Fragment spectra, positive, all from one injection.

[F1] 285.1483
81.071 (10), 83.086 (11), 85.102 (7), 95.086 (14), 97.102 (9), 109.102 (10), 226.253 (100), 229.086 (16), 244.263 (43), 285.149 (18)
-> The ion is C18H21O3+. Much of the strong signal is not assigned to this ion. RT = 9.6 min

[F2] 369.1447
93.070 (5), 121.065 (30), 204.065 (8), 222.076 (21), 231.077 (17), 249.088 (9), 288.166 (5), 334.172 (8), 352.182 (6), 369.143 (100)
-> Likely formula C20H20N2O5 ([M+H]+, ion C20H21N2O5+). RT = 6.8 min.
Peaks: 369.143 precursor; 249.088 C12H13N2O4+ (C8H8O lost); 231.077 C12H11N2O3+ (C8H10O2 lost); 222.076 C11H12NO4+ (C9H9NO lost); 204.065 C11H10NO3+ (C9H11NO2 lost); 121.065 C8H9O+; 93.070 C7H9+

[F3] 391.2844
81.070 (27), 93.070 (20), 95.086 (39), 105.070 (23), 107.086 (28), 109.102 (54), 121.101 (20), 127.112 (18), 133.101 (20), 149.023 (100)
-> Likely formula C24H38O4 ([M+H]+, ion C24H39O4+). RT = 10.8 min.
Peaks: 149.023 C8H5O3+; 127.112 C8H15O+; 109.102 C8H13+; 107.086 C8H11+; 105.070 C8H9+; 95.086 C7H11+; 93.070 C7H9+; 81.070 C6H9+

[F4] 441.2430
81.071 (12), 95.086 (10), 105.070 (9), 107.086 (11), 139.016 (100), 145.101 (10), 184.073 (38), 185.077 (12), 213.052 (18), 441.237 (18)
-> Low-mass fragments fit 107.086 C8H11+, 105.070 C8H9+, 95.086 C7H11+, 81.071 C6H9+. Formula: undetermined. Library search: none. RT = 8.6 min

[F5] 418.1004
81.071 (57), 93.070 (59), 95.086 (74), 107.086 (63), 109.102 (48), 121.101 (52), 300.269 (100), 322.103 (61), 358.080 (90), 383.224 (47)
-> Losses from the precursor: C2H4O2 to 358.080. Low-mass fragments fit 109.102 C8H13+, 107.086 C8H11+, 95.086 C7H11+, 93.070 C7H9+. Formula: undetermined. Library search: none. RT = 9.8 min

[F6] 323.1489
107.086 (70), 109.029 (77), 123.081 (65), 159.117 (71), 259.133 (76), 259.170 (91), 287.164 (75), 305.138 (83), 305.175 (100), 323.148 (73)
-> The ion is C17H23O6+. RT = 7.1 min.
Peaks: 323.148 precursor; 259.133 C16H19O3+ (CH2O2 + H2O lost); 123.081 C8H11O+; 109.029 C6H5O2+; 107.086 C8H11+

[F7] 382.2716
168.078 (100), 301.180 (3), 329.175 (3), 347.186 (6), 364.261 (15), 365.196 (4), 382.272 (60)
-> Losses from the precursor: H2O to 364.261. Tentative formulas, best first: C18H41NO5P+ (score 0.87, explains 63%); C23H37NNaO2+ (score 0.12, explains 63%). The first would be C18H40NO5P as [M+H]+. Assuming C18H41NO5P+: assigned ions: 364.261 C18H39NO4P+, 168.078 C5H15NO3P+. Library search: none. RT = 7.8 min

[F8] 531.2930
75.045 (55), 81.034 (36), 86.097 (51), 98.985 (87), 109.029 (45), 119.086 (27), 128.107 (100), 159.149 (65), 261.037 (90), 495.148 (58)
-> Low-mass fragments fit 159.149 C8H19N2O+, 128.107 C7H14NO+, 119.086 C9H11+, 109.029 C6H5O2+, 86.097 C5H12N+, 81.034 C5H5O+, 75.045 C3H7O2+. Often a marker: 86.097 (leucine or isoleucine immonium); isomers are possible. Formula: undetermined. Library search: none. RT = 9.6 min

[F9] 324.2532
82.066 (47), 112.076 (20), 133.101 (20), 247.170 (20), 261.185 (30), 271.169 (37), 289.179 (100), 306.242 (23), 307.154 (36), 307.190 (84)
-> The ion is C19H34NO3+. RT = 8.5 min.
Peaks: 261.185 C17H25O2+ (C2H9NO lost); 247.170 C16H23O2+ (C3H11NO lost)

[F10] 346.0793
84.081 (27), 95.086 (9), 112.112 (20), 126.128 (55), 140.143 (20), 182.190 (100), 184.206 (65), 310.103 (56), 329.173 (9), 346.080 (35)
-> Losses from the precursor: HCl to 310.103. Low-mass fragments fit 140.143 C9H18N+, 126.128 C8H16N+, 112.112 C7H14N+, 95.086 C7H11+, 84.081 C5H10N+. Often a marker: 84.081 (lysine or pipecolate immonium); isomers are possible. Formula: undetermined. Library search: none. RT = 7.7 min

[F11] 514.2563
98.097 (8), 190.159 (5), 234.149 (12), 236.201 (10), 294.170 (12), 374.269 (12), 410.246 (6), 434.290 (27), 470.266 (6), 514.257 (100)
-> Losses from the precursor: HPO3 to 434.290. Tentative formulas, best first: C25H41NO8P+ (score 0.77, explains 92%). The first would be C25H40NO8P as [M+H]+. Assuming C25H41NO8P+: main product ions: 470.266 C24H41NO6P+, 434.290 C25H40NO5+, 410.246 C22H37NO4P+, 374.269 C23H36NO3+, 294.170 C16H24NO4+, 236.201 C15H26NO+, 234.149 C14H20NO2+, 190.159 C13H20N+, 98.097 C6H12N+. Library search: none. RT = 7.3 min

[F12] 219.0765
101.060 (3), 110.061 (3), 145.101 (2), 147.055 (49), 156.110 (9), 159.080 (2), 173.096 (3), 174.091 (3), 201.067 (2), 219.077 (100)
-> [M+H]+ of C11H10N2O3; a weak lead is O=C(O)CCn1cnc2ccccc2c1=O or something close to it. Likely class: Diazanaphthalenes. RT = 4.2 min.
Peaks: 219.077 precursor; 147.055 C8H7N2O+ (C3H4O2 lost); 110.061 C6H8NO+ (C5H3NO2 lost)
Candidates for C11H10N2O3 [M+H]+, with the chance of each: O=C(O)CCn1cnc2ccccc2c1=O, p=0.12; other, p=0.88

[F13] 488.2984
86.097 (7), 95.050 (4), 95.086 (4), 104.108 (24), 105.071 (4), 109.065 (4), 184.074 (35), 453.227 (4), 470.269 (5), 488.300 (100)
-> Tentative formulas, best first: C21H47NO9P+ (score 0.52, explains 77%). The first would be C21H46NO9P as [M+H]+. Assuming C21H47NO9P+: peaks explained: 184.074 C5H15NO4P+, 109.065 C7H9O+, 105.071 C8H9+, 104.108 C5H14NO+, 95.086 C7H11+, 95.050 C6H7O+, 86.097 C5H12N+. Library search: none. RT = 8.7 min

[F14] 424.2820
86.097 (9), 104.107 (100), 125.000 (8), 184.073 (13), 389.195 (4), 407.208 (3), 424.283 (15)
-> A weak lead: LPC O-12:1, C20H42NO6P, [M+H]+. RT = 8.6 min.
Peaks: 424.283 precursor; 184.073 C5H15NO4P+; 125.000 C2H6O4P+; 104.107 C5H14NO+; 86.097 C5H12N+

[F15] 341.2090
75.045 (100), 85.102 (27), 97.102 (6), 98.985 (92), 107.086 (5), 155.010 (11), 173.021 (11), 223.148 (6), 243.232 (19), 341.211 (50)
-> A weak lead: LPA O-12:0, C15H33O6P, [M+H]+. RT = 9.5 min.
Peaks: 341.211 precursor; 243.232 C15H31O2+ (H3PO4 lost); 173.021 C3H10O6P+ (C12H24 lost); 155.010 C3H8O5P+ (C12H26O lost); 107.086 C8H11+; 98.985 H4O4P+; 97.102 C7H13+; 85.102 C6H13+; 75.045 C3H7O2+

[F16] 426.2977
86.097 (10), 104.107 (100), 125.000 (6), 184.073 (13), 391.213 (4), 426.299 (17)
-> A weak lead: LPC O-12:0, C20H44NO6P, [M+H]+. RT = 9.2 min.
Peaks: 426.299 precursor; 184.073 C5H15NO4P+; 125.000 C2H6O4P+; 104.107 C5H14NO+; 86.097 C5H12N+

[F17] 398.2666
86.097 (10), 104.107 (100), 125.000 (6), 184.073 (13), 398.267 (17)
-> A weak lead: LPC O-10:0, C18H40NO6P, [M+H]+. RT = 7.8 min.
Peaks: 398.267 precursor; 184.073 C5H15NO4P+; 125.000 C2H6O4P+; 104.107 C5H14NO+; 86.097 C5H12N+

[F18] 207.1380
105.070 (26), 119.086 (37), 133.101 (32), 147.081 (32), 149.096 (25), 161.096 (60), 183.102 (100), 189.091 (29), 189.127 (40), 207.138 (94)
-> The ion is C13H19O2+. RT = 6.7 min.
Peaks: 207.138 precursor; 189.127 C13H17O+ (H2O lost); 149.096 C10H13O+ (C3H6O lost); 147.081 C10H11O+ (C3H8O lost); 119.086 C9H11+ (C4H8O2 lost); 105.070 C8H9+ (C5H10O2 lost)

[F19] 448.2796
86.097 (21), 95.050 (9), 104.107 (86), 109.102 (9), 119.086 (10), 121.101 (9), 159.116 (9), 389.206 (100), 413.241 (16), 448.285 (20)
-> Likely the lipid LPC O-12:0 (C20H44NO6P, [M+Na]+). RT = 9.1 min.
Peaks: 448.285 precursor; 389.206 C17H35NaO6P+ (C3H9N lost); 119.086 C9H11+; 109.102 C8H13+; 104.107 C5H14NO+; 95.050 C6H7O+; 86.097 C5H12N+

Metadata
Source given for the study: environmental samples
Instrument: Q Exactive
Preparation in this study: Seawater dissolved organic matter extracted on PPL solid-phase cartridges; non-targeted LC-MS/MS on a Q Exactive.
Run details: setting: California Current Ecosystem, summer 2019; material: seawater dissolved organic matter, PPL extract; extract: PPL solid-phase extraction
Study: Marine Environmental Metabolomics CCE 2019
